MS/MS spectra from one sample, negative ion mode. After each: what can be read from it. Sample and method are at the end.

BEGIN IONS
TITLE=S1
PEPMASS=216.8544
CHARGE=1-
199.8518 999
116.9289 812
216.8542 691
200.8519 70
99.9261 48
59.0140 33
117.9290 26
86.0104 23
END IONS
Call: Likely inorganic or metal-containing ion. Observed at 10.3 min. Collision energy 40.

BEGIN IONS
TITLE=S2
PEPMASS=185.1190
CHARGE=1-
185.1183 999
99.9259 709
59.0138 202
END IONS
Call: Ion formula probably C10H17O3-. The spectrum may be mixed. Observed at 10.2 min. Collision energy 40.

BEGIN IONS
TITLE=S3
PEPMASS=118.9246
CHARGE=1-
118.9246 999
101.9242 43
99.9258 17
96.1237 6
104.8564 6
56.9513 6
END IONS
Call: Likely inorganic or metal-containing ion. Observed at 10.6 min. Collision energy 40.

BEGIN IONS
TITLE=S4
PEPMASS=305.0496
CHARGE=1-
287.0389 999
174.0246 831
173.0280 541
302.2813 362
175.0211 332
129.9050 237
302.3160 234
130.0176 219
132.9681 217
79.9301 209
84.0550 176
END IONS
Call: Formula candidates: C14H11FN2O3P- (score 0.34, explains 56%); C18H10ClN2O- (score 0.29, explains 47%). Mass differences fit H2O to 287.0389. Observed at 10.7 min. Collision energy 40.

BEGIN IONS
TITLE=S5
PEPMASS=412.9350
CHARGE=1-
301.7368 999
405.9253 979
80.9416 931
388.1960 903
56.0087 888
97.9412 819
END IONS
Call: Likely inorganic or metal-containing ion. Observed at 10.1 min. Collision energy 40.

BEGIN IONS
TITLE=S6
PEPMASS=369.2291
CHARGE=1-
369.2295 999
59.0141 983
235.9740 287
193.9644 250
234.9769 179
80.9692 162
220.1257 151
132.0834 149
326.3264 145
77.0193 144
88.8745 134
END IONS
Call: The ion is C20H33O6-. A better scan would help confirm this. The spectrum may be mixed. Observed at 10.5 min. Collision energy 40.

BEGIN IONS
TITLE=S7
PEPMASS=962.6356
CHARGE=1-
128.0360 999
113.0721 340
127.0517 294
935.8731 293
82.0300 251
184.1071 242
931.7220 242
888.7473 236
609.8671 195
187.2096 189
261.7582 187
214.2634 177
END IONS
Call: No confident match or formula. The spectrum may be mixed. Observed at 9.7 min. Collision energy 40.

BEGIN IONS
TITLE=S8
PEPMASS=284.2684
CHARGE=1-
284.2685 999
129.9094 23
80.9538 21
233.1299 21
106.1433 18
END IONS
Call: Ion formula probably C18H35O2-. What was isolated is the M+1 isotope of that ion. Observed at 10.6 min. Collision energy 40.

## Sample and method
Organism or sample type: Mus musculus
MS platform: Thermo Q Exactive HF hybrid Orbitrap
Material: anterior cingulate cortex
Genotype: wild type
Strain: C57 (wild-type control for Shank3b)
Sample: sample source: Anterior Cingulate Cortex; treatment: WT; chromatography: Reversed phase; Thermo Hypersil GOLD aQ (100 x 2.1mm,1.9um)
Title: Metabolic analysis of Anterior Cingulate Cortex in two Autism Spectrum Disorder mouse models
